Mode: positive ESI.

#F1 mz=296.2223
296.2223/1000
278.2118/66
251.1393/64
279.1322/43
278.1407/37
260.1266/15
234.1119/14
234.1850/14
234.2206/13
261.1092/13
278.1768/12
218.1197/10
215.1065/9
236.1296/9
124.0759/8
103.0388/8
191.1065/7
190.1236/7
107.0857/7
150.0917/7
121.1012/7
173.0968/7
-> Tentative composition C17H30NO3+. It comes off at 3.7 min.

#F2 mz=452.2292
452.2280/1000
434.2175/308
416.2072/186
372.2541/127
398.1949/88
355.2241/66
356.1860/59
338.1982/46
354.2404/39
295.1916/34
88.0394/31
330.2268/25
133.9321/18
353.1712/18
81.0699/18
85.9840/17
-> Precursor loses 2 H2O to 416.2072. Ranked ion formulas (unconfirmed): C23H34NO8+, score 0.73. If right, neutral C23H33NO8, [M+H]+. Assuming C23H34NO8+: peaks explained: 434.2175 C23H32NO7+, 416.2072 C23H30NO6+, 356.1860 C21H26NO4+, 295.1916 C17H27O4+, 88.0394 C3H6NO2+, 81.0699 C6H9+. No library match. It comes off at 4.8 min.

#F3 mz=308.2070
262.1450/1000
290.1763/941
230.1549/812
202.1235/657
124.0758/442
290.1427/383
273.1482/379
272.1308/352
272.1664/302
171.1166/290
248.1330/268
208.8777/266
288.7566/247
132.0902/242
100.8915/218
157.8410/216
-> Tentative composition C14H30NO6+. This spectrum alone may not be enough to confirm it. It comes off at 6.8 min.

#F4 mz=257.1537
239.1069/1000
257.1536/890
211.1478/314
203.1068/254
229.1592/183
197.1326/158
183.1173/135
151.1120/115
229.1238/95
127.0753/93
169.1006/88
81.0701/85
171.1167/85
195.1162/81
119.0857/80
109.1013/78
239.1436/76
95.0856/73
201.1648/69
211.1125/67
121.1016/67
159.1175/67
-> The ion is C17H21O2+. (p = 1.00). It comes off at 8.9 min.
Annotated peaks: 81.0701 C6H9+; 95.0856 C7H11+; 109.1013 C8H13+; 119.0857 C9H11+; 121.1016 C9H13+; 127.0753 C7H11O2+; 151.1120 C10H15O+; 159.1175 C12H15+ loss of C5H6O2; 169.1006 C13H13+ loss of C4H8O2; 171.1167 C13H15+ loss of C4H6O2; 183.1173 C14H15+ loss of C3H6O2; 195.1162 C15H15+ loss of C2H6O2; 197.1326 C15H17+ loss of C2H4O2; 201.1648 C15H21+ loss of C2O2; 203.1068 C13H15O2+ loss of C4H6; 211.1125 C15H15O+ loss of C2H6O; 211.1478 C16H19+ loss of CH2O2; 229.1592 C16H21O+ loss of CO; 239.1436 C17H19O+ loss of H2O; 257.1536 C17H21O2+ (precursor)
Candidates for C17H22O3 [M+H-H2O]+, with the chance of each: 0.22 Podocarpic acid, CC1(C(=O)O)CCCC2(C)c3cc(O)ccc3CCC12; 0.78 not listed

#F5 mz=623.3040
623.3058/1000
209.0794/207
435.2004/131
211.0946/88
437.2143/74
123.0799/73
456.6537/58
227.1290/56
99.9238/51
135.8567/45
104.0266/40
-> C30H48NaO12+; most likely C30H48O12 as [M+Na]+. No structure assigned. (p = 0.85). It comes off at 9.5 min.
Annotated peaks: 104.0266 C7H4O+•; 123.0799 C8H11O+; 209.0794 C9H14NaO4+; 211.0946 C9H16NaO4+; 435.2004 C21H32NaO8+; 437.2143 C21H34NaO8+; 623.3058 C30H48NaO12+ (precursor)

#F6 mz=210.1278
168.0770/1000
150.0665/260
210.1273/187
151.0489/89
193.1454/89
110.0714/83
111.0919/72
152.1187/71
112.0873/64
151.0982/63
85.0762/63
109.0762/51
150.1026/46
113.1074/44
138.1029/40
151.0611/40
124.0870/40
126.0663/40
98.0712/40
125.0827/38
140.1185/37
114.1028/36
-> No confident formula. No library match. It comes off at 11.3 min.

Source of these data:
Source given for the study: environmental samples
Acquired on: Q Exactive
Study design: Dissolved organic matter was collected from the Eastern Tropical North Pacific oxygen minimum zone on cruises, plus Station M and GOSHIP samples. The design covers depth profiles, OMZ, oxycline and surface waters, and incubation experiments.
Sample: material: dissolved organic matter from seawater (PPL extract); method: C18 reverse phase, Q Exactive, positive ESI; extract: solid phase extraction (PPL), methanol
Study: Lab ETNP 2017 and 2018
Keywords: DOM, marine metabolomes
Repository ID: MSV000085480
